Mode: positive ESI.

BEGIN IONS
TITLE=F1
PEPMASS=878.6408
89.0595 18 C4H9O2+
111.1146 5
127.1469 7 C9H19+
131.0712 6
133.0852 57 C6H13O3+
161.1169 16 C8H17O3+
177.1109 49 C8H17O4+
183.2103 14 C13H27+
221.1400 20 C13H19NO2+•
227.2352 8 C15H31O+
265.1628 6 C12H25O6+
283.1803 6
315.2914 14 C22H37N+•
316.2920 7
441.2609 5 C27H37O5+
679.4003 11
861.6062 18
862.6219 11
863.6194 5
875.5250 6
876.5200 5
878.6371 100 C43H92NO16+ (precursor)
END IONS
Ion formula probably C43H92NO16+. Confidence 0.74. It comes off at 7.2 min.

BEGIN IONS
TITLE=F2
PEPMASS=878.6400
89.0607 15
117.0891 5
127.1464 5
133.0849 56 C6H13O3+
141.1621 5
161.1170 5 C8H17O3+
175.0954 7 C8H15O4+
177.1111 42 C8H17O4+
178.1166 5
183.2101 12 C13H27+
219.1224 4 C10H19O5+
221.1368 22 C10H21O5+
227.2361 4 C15H31O+
265.1627 7 C12H25O6+
271.2603 12
283.1719 4
309.1898 5 C14H29O7+
315.2868 9 C19H39O3+
353.2169 5 C16H33O8+
861.6107 22 C43H89O16+ (loss of NH3)
862.6196 10
878.6364 100 C43H92NO16+ (precursor)
END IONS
C43H92NO16+; most likely C43H88O16 as [M+NH4]+. No structure assigned. Confidence 0.71. It comes off at 7.3 min.
Candidates for C43H88O16 [M+NH4]+, with the chance of each: 0.42 CCCCCCCCCCCCCOCCOCCOCCOCCOCCOCCOCCOCCOCCOCCOCCOCCOCCOCCOCCO; 0.07 CC(C)CCCCCCCCCCOCCOCCOCCOCCOCCOCCOCCOCCOCCOCCOCCOCCOCCOCCOCCO; 0.51 none of these

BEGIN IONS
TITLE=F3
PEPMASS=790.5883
89.0587 14 C4H9O2+
117.0932 15
125.1313 11 C9H17+
133.0850 92 C6H13O3+
177.1118 47 C8H17O4+
178.1131 10
179.1212 13
184.0758 18 C12H10NO+
221.1378 26 C10H21O5+
227.2373 14 C15H31O+
271.2631 15 C17H35O2+
272.2633 11
315.2886 20 C19H39O3+
365.1320 15
445.2273 14
446.2296 13
509.4072 11
773.5581 44 C39H81O14+ (loss of NH3)
787.4486 26
788.4558 21
788.5685 14
790.5894 100 C39H84NO14+ (precursor)
END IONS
Ion formula probably C39H84NO14+. Confidence 0.57. It comes off at 7.2 min.
Candidates for C39H80O14 [M+NH4]+, with the chance of each: 0.09 CCCCCCCCCCCCCOCCOCCOCCOCCOCCOCCOCCOCCOCCOCCOCCOCCOCCO; 0.04 CC(C)CCCCCCCCCCOCCOCCOCCOCCOCCOCCOCCOCCOCCOCCOCCOCCOCCO; 0.87 none of these

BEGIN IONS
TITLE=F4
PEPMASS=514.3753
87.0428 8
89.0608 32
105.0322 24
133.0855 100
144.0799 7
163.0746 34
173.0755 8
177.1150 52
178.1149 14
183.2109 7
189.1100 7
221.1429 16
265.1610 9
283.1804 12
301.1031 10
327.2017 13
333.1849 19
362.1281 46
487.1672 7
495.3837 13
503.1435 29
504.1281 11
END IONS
By mass alone: 144.0799 C10H10N+, 133.0855 C6H13O3+. Often a marker: 133.0855 (polyethylene glycol unit); isomers are possible. It comes off at 7.2 min.

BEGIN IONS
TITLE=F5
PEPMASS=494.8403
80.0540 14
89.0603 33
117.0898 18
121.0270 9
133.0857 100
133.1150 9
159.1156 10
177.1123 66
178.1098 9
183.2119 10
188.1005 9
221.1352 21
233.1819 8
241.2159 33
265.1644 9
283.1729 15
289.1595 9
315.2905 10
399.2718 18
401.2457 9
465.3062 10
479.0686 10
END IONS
By mass alone: 159.1156 C12H15+, 133.0857 C6H13O3+, 89.0603 C4H9O2+. Often a marker: 133.0857 (polyethylene glycol unit), 89.0603 (polyethylene glycol unit); isomers are possible. It comes off at 7.2 min.

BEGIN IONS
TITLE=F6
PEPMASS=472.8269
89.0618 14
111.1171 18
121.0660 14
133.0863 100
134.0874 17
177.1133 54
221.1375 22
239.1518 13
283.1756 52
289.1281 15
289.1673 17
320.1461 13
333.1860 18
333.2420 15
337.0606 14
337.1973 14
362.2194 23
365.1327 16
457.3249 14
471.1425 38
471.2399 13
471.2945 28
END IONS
By mass alone: 133.0863 C6H13O3+, 111.1171 C8H15+. Often a marker: 133.0863 (polyethylene glycol unit); isomers are possible. It comes off at 7.3 min.

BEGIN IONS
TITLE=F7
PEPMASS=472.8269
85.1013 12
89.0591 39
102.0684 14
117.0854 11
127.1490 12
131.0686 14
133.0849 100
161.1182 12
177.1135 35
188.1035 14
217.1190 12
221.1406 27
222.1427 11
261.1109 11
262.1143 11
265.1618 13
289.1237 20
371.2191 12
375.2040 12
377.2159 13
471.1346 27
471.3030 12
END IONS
By mass alone: 89.0591 C4H9O2+, 85.1013 C6H13+. Often a marker: 89.0591 (polyethylene glycol unit); isomers are possible. It comes off at 7.3 min.

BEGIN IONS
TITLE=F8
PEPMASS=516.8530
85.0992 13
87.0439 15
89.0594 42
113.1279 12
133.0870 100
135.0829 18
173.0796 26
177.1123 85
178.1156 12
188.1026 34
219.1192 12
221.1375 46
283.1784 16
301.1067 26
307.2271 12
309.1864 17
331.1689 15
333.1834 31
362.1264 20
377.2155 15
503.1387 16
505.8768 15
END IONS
By mass alone: 89.0594 C4H9O2+, 87.0439 C4H7O2+. Often a marker: 89.0594 (polyethylene glycol unit); isomers are possible. It comes off at 7.2 min.

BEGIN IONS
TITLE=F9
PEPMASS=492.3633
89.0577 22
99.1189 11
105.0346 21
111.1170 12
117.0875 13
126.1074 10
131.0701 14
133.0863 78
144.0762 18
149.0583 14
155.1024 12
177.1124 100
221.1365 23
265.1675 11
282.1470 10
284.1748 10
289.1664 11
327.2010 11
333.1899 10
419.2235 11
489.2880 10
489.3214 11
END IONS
By mass alone: 144.0762 C5H10N3O2+, 133.0863 C6H13O3+, 131.0701 C6H11O3+, 111.1170 C8H15+. Often a marker: 133.0863 (polyethylene glycol unit); isomers are possible. It comes off at 7.2 min.

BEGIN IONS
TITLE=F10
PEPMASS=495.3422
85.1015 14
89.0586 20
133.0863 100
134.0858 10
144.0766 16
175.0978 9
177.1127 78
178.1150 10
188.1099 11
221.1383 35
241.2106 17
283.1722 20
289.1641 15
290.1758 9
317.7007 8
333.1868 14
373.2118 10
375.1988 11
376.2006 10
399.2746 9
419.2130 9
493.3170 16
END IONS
Ion formula probably C25H52O7P+. It comes off at 7.3 min.

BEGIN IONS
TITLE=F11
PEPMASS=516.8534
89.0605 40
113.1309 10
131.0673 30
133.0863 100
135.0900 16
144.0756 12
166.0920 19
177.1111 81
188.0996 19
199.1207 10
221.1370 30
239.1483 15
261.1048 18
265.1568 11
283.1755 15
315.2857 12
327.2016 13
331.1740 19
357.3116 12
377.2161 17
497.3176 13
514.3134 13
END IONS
By mass alone: 144.0756 C5H10N3O2+, 133.0863 C6H13O3+. Often a marker: 133.0863 (polyethylene glycol unit); isomers are possible. It comes off at 7.3 min.

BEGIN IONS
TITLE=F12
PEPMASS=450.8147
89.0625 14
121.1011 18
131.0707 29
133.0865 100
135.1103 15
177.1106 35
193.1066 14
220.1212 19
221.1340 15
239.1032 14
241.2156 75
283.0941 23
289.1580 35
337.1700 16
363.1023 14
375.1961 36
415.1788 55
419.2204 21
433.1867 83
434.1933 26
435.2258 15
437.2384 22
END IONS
By mass alone: 131.0707 C6H11O3+, 121.1011 C9H13+. It comes off at 7.3 min.

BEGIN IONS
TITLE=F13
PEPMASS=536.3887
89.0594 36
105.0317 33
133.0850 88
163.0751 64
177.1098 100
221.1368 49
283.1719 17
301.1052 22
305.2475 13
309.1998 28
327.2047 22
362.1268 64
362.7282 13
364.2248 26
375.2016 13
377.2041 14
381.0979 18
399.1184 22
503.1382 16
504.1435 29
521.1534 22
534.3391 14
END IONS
By mass alone: 89.0594 C4H9O2+. Often a marker: 89.0594 (polyethylene glycol unit); isomers are possible. It comes off at 7.2 min.

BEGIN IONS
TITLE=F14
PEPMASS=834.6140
89.0625 12
101.0566 8
111.1189 7
117.0906 11 C6H13O2+
118.0918 7
133.0855 100 C6H13O3+
134.0909 10
161.1232 10
177.1119 60 C8H17O4+
178.1147 17
221.1362 13
265.1667 8
271.2636 13 C17H35O2+
309.1859 11
315.2886 9 C19H39O3+
365.1311 12
493.2466 9 C19H41O14+
635.3813 20 C28H59O15+ (loss of C13H29N)
817.5840 31 C41H85O15+ (loss of NH3)
831.4774 16
832.6107 10
834.6167 69
END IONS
Ion formula probably C41H88NO15+. Confidence 0.57. It comes off at 7.2 min.
Candidates for C41H84O15 [M+NH4]+, with the chance of each: 0.15 CCCCCCCCCCCCCOCCOCCOCCOCCOCCOCCOCCOCCOCCOCCOCCOCCOCCOCCO; 0.85 none of these

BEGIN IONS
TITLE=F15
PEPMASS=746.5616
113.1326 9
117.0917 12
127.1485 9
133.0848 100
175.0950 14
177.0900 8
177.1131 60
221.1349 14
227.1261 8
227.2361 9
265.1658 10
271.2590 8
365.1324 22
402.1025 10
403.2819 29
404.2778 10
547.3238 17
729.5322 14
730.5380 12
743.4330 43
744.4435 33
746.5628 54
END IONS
Ion formula probably C37H80NO13+. A better scan would help confirm this. It comes off at 7.2 min.

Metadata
Species: Homo sapiens
Acquired on: maXis
Study design: Swab samples from pediatric cystic fibrosis patients were profiled by LC-MS/MS for metabolomics.
Clinical group: pediatric cystic fibrosis
Method: maXis LC-MS/MS
Project: Pediatric CF samples
Keywords: Cystic fibrosis, pediatric
